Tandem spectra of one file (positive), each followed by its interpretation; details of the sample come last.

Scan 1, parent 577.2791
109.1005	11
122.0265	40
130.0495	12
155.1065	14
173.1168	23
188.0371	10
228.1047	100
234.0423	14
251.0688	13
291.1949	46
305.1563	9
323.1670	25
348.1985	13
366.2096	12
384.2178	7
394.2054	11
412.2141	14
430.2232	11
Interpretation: Low-mass fragments fit 173.1168 C9H17O3+, 130.0495 C5H8NO3+, 109.1005 C8H13+. Eluted at 10.7 min.

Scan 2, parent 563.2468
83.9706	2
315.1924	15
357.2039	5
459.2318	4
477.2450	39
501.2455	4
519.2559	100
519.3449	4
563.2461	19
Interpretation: C27H40NaO11+; most likely C27H40O11 as [M+Na]+. No structure assigned. Eluted at 10.7 min.

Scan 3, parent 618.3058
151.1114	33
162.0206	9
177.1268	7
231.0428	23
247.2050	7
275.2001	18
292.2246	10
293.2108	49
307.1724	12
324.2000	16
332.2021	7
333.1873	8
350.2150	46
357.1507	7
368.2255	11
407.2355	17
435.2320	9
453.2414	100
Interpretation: C28H48N3O10S+; most likely C28H47N3O10S as [M+H]+. No structure assigned. (p = 0.75). Eluted at 10.8 min.
Annotated peaks: 453.2414 C19H37N2O10+ (loss of C9H11NS); 435.2320 C19H35N2O9+ (loss of C9H13NOS); 407.2355 C22H35N2O3S+; 368.2255 C16H34NO8+; 350.2150 C16H32NO7+; 333.1873 C20H29O2S+; 332.2021 C20H30NOS+; 324.2000 C14H30NO7+; 293.2108 C18H29O3+; 275.2001 C18H27O2+; 247.2050 C17H27O+; 177.1268 C12H17O+; 162.0206 C5H8NO3S+; 151.1114 C10H15O+

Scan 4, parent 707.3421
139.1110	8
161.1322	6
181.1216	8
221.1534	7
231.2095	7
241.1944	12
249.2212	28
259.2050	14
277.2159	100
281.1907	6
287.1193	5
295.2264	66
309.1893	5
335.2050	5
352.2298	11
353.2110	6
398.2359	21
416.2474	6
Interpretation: Low-mass fragments fit 161.1322 C12H17+, 139.1110 C9H15O+. Eluted at 11.1 min.

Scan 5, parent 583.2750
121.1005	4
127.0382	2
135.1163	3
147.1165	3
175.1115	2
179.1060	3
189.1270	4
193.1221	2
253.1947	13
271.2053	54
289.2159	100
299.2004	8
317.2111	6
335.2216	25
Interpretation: C29H43O12+; most likely C29H42O12 as [M+H]+. No structure assigned. (p = 0.86). Eluted at 10.9 min.
Annotated peaks: 289.2159 C19H29O2+; 271.2053 C19H27O+; 253.1947 C19H25+; 189.1270 C13H17O+; 121.1005 C9H13+

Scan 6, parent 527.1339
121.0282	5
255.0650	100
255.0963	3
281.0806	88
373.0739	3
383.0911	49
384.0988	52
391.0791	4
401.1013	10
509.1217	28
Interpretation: C30H23O9+; most likely C30H22O9 as [M+H]+. No structure assigned. Eluted at 10.9 min.

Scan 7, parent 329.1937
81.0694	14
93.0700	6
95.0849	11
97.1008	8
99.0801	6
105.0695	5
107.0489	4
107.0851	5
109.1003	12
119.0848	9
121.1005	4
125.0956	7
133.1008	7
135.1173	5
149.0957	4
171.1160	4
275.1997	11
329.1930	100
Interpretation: Low-mass fragments fit 171.1160 C13H15+, 149.0957 C10H13O+, 133.1008 C10H13+, 125.0956 C8H13O+, 121.1005 C9H13+, 119.0848 C9H11+, 109.1003 C8H13+, 107.0851 C8H11+, 107.0489 C7H7O+, 105.0695 C8H9+, 99.0801 C6H11O+, 97.1008 C7H13+, 95.0849 C7H11+, 81.0694 C6H9+. Eluted at 10.6 min.

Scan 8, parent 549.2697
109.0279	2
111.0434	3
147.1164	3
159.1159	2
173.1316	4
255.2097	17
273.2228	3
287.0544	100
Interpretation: Best ion formula, uncertain: C29H41O10+. A better scan would help confirm this. (p = 0.79). Eluted at 10.9 min.
Annotated peaks: 287.0544 C15H11O6+; 255.2097 C19H27+

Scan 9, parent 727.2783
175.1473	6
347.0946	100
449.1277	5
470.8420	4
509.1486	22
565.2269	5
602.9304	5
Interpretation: Best ion formula, uncertain: C32H48NaO17+. Eluted at 10.8 min.

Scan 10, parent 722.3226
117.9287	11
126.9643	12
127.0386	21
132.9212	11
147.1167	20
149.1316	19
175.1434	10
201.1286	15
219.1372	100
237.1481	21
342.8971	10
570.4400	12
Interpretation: Low-mass fragments fit 149.1316 C11H17+, 127.0386 C6H7O3+. Eluted at 10.8 min.

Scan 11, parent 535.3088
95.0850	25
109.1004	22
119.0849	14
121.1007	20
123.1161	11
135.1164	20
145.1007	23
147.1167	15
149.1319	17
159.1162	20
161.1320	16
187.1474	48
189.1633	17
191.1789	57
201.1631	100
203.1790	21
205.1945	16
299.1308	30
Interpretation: Low-mass fragments fit 161.1320 C12H17+, 159.1162 C12H15+, 149.1319 C11H17+, 145.1007 C11H13+, 135.1164 C10H15+, 123.1161 C9H15+, 121.1007 C9H13+, 119.0849 C9H11+, 109.1004 C8H13+, 95.0850 C7H11+. Eluted at 10.7 min.

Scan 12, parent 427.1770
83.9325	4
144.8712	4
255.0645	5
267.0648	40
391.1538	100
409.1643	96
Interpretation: Ranked ion formulas (unconfirmed): C25H23N4O3+ 0.55; C22H24FN4O4+ 0.16. The first would be C25H22N4O3 as [M+H]+. If C25H23N4O3+: fragment formulas: 409.1643 C25H21N4O2+, 391.1538 C25H19N4O+. Losses from the precursor: H2O to 409.1643, 2 H2O to 391.1538. Eluted at 11.0 min.

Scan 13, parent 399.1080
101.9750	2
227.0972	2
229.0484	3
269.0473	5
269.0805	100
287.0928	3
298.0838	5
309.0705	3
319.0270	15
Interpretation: Best ion formula, uncertain: C21H19O8+. A better scan would help confirm this. (p = 0.72). Eluted at 11.0 min.
Annotated peaks: 269.0805 C16H13O4+ (loss of C5H6O4)

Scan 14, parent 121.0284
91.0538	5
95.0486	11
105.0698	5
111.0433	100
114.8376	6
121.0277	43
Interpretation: Ion formula C7H5O2+; adduct and structure open. Much of the strong signal is not assigned to this ion. Eluted at 10.9 min.

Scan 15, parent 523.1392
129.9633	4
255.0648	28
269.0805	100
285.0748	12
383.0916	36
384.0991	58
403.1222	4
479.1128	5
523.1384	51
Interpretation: Best ion formula, uncertain: C31H23O8+. (p = 0.62). Eluted at 11.0 min.
Annotated peaks: 523.1384 C31H23O8+ (precursor); 285.0748 C16H13O5+; 269.0805 C16H13O4+; 255.0648 C15H11O4+

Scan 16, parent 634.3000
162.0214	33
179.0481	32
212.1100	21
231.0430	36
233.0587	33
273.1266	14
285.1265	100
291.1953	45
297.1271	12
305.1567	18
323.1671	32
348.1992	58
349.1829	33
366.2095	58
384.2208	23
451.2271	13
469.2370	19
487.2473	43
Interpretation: Best ion formula, uncertain: C28H48N3O11S+. (p = 0.73). Eluted at 10.6 min.
Annotated peaks: 487.2473 C26H37N3O4S+•; 469.2370 C19H37N2O11+ (loss of C9H11NS); 451.2271 C19H35N2O10+ (loss of C9H13NOS); 384.2208 C16H34NO9+; 348.1992 C16H30NO7+; 297.1271 C10H21N2O8+; 285.1265 C21H17O+; 273.1266 C20H17O+; 212.1100 C11H18NOS+; 162.0214 C5H8NO3S+

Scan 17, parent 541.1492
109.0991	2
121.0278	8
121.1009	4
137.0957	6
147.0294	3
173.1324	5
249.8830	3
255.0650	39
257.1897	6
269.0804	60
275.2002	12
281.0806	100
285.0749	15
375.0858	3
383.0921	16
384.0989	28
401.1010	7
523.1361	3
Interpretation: Best ion formula, uncertain: C31H25O9+. A better scan would help confirm this. Eluted at 10.7 min.

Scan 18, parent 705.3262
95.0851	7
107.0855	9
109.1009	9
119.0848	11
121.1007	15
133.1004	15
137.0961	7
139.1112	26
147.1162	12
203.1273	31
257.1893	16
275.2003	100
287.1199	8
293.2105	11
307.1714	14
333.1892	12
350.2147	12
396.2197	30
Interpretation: Low-mass fragments fit 147.1162 C11H15+, 139.1112 C9H15O+, 133.1004 C10H13+, 121.1007 C9H13+, 119.0848 C9H11+, 109.1009 C8H13+, 107.0855 C8H11+, 95.0851 C7H11+. Eluted at 10.8 min.

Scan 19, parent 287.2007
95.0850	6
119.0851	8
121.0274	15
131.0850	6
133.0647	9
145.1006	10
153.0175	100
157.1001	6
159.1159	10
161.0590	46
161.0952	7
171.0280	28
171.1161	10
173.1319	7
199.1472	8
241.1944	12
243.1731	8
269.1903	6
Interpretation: Best ion formula, uncertain: C19H27O2+. Much of the strong signal is not assigned to this ion. Eluted at 10.7 min.

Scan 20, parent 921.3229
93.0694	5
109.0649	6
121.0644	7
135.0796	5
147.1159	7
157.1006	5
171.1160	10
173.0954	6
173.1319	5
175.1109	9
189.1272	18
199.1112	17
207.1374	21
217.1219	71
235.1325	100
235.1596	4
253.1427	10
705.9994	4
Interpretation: Best ion formula, uncertain: C40H57O24+. This ion alone may not settle the call. (p = 0.69). Eluted at 10.6 min.
Annotated peaks: 253.1427 C14H21O4+; 235.1325 C14H19O3+; 217.1219 C14H17O2+; 207.1374 C13H19O2+; 199.1112 C14H15O+; 189.1272 C13H17O+; 175.1109 C12H15O+; 173.1319 C13H17+; 173.0954 C12H13O+; 171.1160 C13H15+; 157.1006 C12H13+; 147.1159 C11H15+; 135.0796 C9H11O+; 121.0644 C8H9O+; 109.0649 C7H9O+; 93.0694 C7H9+

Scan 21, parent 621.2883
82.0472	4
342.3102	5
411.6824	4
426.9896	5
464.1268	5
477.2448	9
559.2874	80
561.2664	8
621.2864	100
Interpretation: C30H46NaO12+; most likely C30H46O12 as [M+Na]+. No structure assigned. Eluted at 10.8 min.

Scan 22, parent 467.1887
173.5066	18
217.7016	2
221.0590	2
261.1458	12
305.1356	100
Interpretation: Best ion formula, uncertain: C21H32NaO10+. (p = 0.54). Eluted at 10.6 min.
Annotated peaks: 305.1356 C15H22NaO5+ (loss of C6H10O5); 261.1458 C14H22NaO3+

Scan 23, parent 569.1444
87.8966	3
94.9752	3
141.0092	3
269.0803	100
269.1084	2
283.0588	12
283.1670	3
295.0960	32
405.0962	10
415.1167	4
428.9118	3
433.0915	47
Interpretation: Best ion formula, uncertain: C32H25O10+. (p = 0.62). Eluted at 10.9 min.
Annotated peaks: 415.1167 C25H19O6+ (loss of C7H6O4); 405.0962 C23H17O7+ (loss of C9H8O3); 295.0960 C18H15O4+; 283.0588 C16H11O5+; 269.0803 C16H13O4+

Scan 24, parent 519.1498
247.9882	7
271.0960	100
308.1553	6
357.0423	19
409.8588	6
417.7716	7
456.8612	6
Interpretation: Tentatively 6'-Malonyl-3-Glu Medicarpin (NMR), COc1ccc2c(c1)OC1c3ccc(OC4OC(COC(=O)CC(=O)O)C(O)C(O)C4O)cc3OCC21 or a related isomer (C25H26O12, [M+H]+). (p = 0.55). Eluted at 10.8 min.
Candidates for C25H26O12 [M+H]+, with the chance of each: 6'-Malonyl-3-Glu Medicarpin (NMR), COc1ccc2c(c1)OC1c3ccc(OC4OC(COC(=O)CC(=O)O)C(O)C(O)C4O)cc3OCC21: 0.32; none of these: 0.68
Annotated peaks: 271.0960 C16H15O4+

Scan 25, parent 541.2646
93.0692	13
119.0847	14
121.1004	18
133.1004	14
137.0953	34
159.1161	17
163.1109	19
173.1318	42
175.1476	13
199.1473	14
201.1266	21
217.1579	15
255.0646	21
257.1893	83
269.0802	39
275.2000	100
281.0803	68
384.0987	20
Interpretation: Best ion formula, uncertain: C27H41O11+. (p = 0.81). Eluted at 10.7 min.
Annotated peaks: 281.0803 C17H13O4+; 275.2000 C18H27O2+; 269.0802 C16H13O4+; 257.1893 C18H25O+; 255.0646 C15H11O4+; 217.1579 C15H21O+; 201.1266 C14H17O+; 199.1473 C15H19+; 175.1476 C13H19+; 173.1318 C13H17+; 163.1109 C11H15O+; 159.1161 C12H15+; 137.0953 C9H13O+; 133.1004 C10H13+; 121.1004 C9H13+; 119.0847 C9H11+; 93.0692 C7H9+

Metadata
Source: Sorghum bicolor
MS platform: Orbitrap Fusion
Sample metadata: method: HSS T3 reversed-phase LC, positive ESI, Orbitrap Fusion; strain: accession PI56; material: root
Study: Sorghum Root Metabolomics
Tags: Sorghum, root, plant
MassIVE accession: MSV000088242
